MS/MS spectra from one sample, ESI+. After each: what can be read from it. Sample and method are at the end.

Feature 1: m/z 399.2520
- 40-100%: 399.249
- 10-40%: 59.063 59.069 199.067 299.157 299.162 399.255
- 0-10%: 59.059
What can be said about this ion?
Ion formula probably C18H40O7P+. A better scan would help confirm this. RT = 102 s

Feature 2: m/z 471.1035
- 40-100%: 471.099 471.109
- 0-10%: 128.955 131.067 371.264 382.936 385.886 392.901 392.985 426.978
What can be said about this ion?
Likely inorganic or metal-containing ion. RT = 313 s

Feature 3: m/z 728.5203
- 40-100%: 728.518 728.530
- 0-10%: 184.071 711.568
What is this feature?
Ion formula probably C40H75NO8P+. RT = 417 s

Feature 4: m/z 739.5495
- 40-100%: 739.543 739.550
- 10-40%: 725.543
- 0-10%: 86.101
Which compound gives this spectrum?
Ion formula probably C42H77NO7P+. What was isolated is the M+1 isotope of that ion. RT = 453 s

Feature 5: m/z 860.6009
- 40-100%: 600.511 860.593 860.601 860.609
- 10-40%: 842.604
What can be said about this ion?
Tentatively the lipid Hex2Cer 34:2;O2 (C46H85NO13, [M+H]+). A better scan would help confirm this. RT = 457 s.
Peak formulas, by exact mass: m/z 860.609 precursor | m/z 860.601 precursor | m/z 842.604 C46H84NO12+ loss of H2O

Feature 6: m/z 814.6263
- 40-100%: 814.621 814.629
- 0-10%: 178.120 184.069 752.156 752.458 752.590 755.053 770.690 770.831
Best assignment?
Ion C46H89NO8P+, likely [M+H]+ of C46H88NO8P; structure open. RT = 758 s

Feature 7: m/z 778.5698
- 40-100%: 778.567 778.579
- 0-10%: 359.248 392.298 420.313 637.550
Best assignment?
Ion C45H81NO7P+, likely [M+H]+ of C45H80NO7P; structure open. RT = 796 s

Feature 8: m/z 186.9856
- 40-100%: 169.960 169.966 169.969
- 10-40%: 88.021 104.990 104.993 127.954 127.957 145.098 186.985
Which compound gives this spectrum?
Likely inorganic or metal-containing ion. RT = 1037 s

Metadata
Species: Homo sapiens
Preparation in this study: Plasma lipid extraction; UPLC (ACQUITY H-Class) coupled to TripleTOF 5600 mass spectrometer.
This injection: material: plasma
Study: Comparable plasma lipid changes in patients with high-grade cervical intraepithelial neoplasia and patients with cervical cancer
